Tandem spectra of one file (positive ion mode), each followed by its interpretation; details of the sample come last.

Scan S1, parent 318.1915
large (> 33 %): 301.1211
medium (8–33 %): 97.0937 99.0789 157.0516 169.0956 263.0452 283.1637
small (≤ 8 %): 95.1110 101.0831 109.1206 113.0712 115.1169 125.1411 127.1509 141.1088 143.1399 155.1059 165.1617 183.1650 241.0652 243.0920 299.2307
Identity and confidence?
The ion is C15H28NO6+. This scan alone may not settle the call. Much of the strong signal is not assigned to this ion. It comes off at 317 s.

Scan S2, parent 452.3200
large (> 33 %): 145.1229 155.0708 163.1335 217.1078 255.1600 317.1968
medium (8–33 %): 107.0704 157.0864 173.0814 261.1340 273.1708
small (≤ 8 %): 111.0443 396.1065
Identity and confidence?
[M+NH4]+ of C22H42O8, probably Bis[2-(2-butoxyethoxy)ethyl] hexandioate, CCCCOCCOCCOC(=O)CCCCC(=O)OCCOCCOCCCC. It comes off at 298 s.
Candidates for C22H42O8 [M+NH4]+, with the chance of each: Bis[2-(2-butoxyethoxy)ethyl] hexandioate, CCCCOCCOCCOC(=O)CCCCC(=O)OCCOCCOCCCC 0.72; bis[2-[2-(2-methylpropoxy)ethoxy]ethyl] hexanedioate, CC(C)COCCOCCOC(=O)CCCCC(=O)OCCOCCOCC(C)C 0.07; bis[2-(2-butoxyethoxy)ethyl] 3-methylpentanedioate, CCCCOCCOCCOC(=O)CC(C)CC(=O)OCCOCCOCCCC 0.03; none of these 0.18

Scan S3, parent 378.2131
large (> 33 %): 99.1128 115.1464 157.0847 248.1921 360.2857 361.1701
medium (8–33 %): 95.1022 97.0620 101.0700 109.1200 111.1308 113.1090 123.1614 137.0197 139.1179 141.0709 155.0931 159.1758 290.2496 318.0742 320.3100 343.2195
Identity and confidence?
Small ions: 155.0931 C6H11N4O+, 141.0709 C11H9+. Formula: undetermined. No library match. It comes off at 287 s.

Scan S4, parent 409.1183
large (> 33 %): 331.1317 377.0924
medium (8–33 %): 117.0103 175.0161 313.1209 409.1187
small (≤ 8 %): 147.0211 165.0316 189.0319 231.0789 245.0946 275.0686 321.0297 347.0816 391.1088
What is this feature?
Reads as metal adduct ion. It comes off at 255 s.

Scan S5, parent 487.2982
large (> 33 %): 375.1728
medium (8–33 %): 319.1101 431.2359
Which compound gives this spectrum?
Precursor loses C4H8 to 431.2359. Tentatively CC(C)(C)c1cc2c(c(C(C)(C)C)c1)OP(=O)(O)Oc1c(cc(C(C)(C)C)cc1C(C)(C)C)C2 (C29H43O4P, [M+H]+). Class: Organic phosphoric acids and derivatives. It comes off at 300 s.
Candidates for C29H43O4P [M+H]+, with the chance of each: CC(C)(C)c1cc2c(c(C(C)(C)C)c1)OP(=O)(O)Oc1c(cc(C(C)(C)C)cc1C(C)(C)C)C2 0.54; CC(C)(C)c1ccc2c(C(C)(C)C)c1Cc1c(C(C)(C)C)ccc(c1C(C)(C)C)OP(=O)(O)O2 0.04; COP1(=O)Oc2c(cc(C(C)(C)C)cc2C(C)(C)C)-c2cc(C(C)(C)C)cc(C(C)(C)C)c2O1 0.04; CC(C)(C)c1cc2c(c(C(C)(C)C)c1)Cc1c(cc(C(C)(C)C)cc1C(C)(C)C)OP(=O)(O)O2 0.04; none of these 0.34

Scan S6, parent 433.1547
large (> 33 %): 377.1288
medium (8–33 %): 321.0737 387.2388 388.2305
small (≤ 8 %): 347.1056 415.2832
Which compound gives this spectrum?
Candidate ion formulas, none certain: C20H25N4O5S+ 0.09. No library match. It comes off at 274 s.

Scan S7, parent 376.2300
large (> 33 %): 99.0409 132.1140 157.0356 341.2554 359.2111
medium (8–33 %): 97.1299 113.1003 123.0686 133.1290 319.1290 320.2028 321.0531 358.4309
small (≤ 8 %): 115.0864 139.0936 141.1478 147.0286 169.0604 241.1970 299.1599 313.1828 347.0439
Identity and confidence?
Small ions: 169.0604 C7H9N2O3+, 132.1140 C5H14N3O+, 115.0864 C5H11N2O+. Formula: undetermined. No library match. It comes off at 245 s.

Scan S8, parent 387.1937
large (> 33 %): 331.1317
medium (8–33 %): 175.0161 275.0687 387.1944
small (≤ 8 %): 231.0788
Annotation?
Precursor loses C4H8 to 331.1317. Candidate ion formulas, none certain: C19H32O6P+ 0.55; C24H28NaO3+ 0.09. If right, neutral C19H31O6P, [M+H]+. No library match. It comes off at 280 s.

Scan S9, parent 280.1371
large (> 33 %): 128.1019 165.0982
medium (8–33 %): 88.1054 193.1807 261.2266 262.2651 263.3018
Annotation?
The ion is C15H22NO2S+. This scan alone may not settle the call. Much of the strong signal is not assigned to this ion. It comes off at 283 s.

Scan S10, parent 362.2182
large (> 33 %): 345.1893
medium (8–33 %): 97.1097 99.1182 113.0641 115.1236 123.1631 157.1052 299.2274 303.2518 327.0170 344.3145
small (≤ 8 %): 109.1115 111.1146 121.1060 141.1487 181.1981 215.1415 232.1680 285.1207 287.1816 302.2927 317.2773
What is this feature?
The ion is C17H32NO7+. This scan alone may not settle the call. It comes off at 254 s.

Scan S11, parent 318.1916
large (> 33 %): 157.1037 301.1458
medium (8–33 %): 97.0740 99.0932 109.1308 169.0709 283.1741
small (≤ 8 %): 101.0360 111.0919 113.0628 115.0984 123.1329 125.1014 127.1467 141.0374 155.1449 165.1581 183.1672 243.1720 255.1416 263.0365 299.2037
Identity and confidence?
The ion is C15H28NO6+. This scan alone may not settle the call. Much of the strong signal is not assigned to this ion. It comes off at 288 s.

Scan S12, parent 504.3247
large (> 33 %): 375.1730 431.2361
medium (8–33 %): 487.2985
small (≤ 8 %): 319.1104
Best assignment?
Precursor loses NH3 to 487.2985. Tentative composition C29H47NO4P+. It comes off at 299 s.
Candidates for C29H43O4P [M+NH4]+, with the chance of each: CC(C)(C)c1cc2c(c(C(C)(C)C)c1)OP(=O)(O)Oc1c(cc(C(C)(C)C)cc1C(C)(C)C)C2 0.47; none of these 0.53

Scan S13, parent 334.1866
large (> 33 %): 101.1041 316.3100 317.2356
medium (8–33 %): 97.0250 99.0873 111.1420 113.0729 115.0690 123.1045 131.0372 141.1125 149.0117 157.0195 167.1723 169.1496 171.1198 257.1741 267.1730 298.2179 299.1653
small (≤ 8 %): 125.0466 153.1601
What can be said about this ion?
The ion is C15H28NO7+. This scan alone may not settle the call. Much of the strong signal is not assigned to this ion. It comes off at 301 s.

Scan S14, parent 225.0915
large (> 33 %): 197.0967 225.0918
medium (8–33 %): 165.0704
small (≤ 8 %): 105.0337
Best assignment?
Precursor loses CO to 197.0967, C2H4O2 to 165.0704. Tentatively methyl 2-hydroxy-2,2-diphenylacetate, COC(=O)C(O)(c1ccccc1)c1ccccc1 (C15H14O3, [M+H-H2O]+). It comes off at 259 s.
Candidates for C15H14O3 [M+H-H2O]+, with the chance of each: methyl 2-hydroxy-2,2-diphenylacetate, COC(=O)C(O)(c1ccccc1)c1ccccc1 0.69; none of these 0.31

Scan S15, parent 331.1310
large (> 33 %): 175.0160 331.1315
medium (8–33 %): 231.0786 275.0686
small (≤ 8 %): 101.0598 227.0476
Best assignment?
Precursor loses C4H8 to 275.0686. Fragment formulas: 275.0686 C11H16O6P+, 231.0786 C10H16O4P+, 175.0160 C6H8O4P+, 101.0598 C5H9O2+. Tentative composition C15H24O6P+. It comes off at 281 s.
Candidates for C15H23O6P [M+H]+, with the chance of each: CCCCOP(=O)(OCC1(CO)COC1)Oc1ccccc1 (in silico) 0.15; none of these 0.85

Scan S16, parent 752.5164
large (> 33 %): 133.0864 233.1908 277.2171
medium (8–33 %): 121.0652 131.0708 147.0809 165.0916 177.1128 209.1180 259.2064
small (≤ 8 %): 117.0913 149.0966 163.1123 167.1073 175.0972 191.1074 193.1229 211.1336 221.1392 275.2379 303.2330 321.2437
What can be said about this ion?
Tentatively CC(C)(C)CC(C)(C)c1ccc(OCCOCCOCCOCCOCCOCCOCCOCCOCCOCCOCCOCCO)cc1 or a related isomer (C38H70O13, [M+NH4]+). It comes off at 330 s.
Candidates for C38H70O13 [M+NH4]+, with the chance of each: CC(C)(C)CC(C)(C)c1ccc(OCCOCCOCCOCCOCCOCCOCCOCCOCCOCCOCCOCCO)cc1 0.42; CCCCCCCCc1ccc(OCCOCCOCCOCCOCCOCCOCCOCCOCCOCCOCCOCCO)cc1 0.17; none of these 0.41

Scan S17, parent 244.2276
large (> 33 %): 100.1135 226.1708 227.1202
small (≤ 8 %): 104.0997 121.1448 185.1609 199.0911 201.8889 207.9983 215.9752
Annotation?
Tentative composition C14H30NO2+. Much of the strong signal is not assigned to this ion. It comes off at 253 s.

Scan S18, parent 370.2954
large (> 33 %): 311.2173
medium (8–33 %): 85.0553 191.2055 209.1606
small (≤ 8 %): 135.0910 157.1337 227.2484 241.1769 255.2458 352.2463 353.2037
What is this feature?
Tentative composition C21H40NO4+. Much of the strong signal is not assigned to this ion. It comes off at 307 s.

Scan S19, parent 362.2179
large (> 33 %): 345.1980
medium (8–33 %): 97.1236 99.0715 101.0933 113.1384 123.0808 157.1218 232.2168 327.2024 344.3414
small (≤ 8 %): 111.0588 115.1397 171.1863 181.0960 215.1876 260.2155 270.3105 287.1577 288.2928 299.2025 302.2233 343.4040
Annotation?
The ion is C17H32NO7+. This scan alone may not settle the call. Much of the strong signal is not assigned to this ion. It comes off at 303 s.

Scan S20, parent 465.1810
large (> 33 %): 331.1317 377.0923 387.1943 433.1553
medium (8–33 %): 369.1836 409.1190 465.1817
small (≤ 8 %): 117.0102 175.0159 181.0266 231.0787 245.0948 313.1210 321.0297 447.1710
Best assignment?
Precursor loses CH4O to 433.1553, C4H8 to 409.1190. Candidate ion formulas, none certain: C20H35O8P2+ 0.60. If right, neutral C20H34O8P2, [M+H]+. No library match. It comes off at 257 s.

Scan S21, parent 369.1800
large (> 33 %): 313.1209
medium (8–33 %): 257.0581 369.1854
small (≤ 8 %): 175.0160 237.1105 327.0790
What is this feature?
Tentative composition C21H25N2O4+. This scan alone may not settle the call. It comes off at 297 s.

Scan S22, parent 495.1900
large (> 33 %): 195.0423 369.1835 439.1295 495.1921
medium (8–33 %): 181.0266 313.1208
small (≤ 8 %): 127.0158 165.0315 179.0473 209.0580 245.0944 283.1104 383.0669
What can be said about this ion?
Precursor loses C4H8 to 439.1295. Candidate ion formulas, none certain: C21H37O9P2+ 0.26. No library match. It comes off at 264 s.

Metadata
Organism: Homo sapiens
Acquired on: LTQ Velos ETD
Method: LC-MS/MS lipidomics, positive mode
Material: blood plasma
Dataset: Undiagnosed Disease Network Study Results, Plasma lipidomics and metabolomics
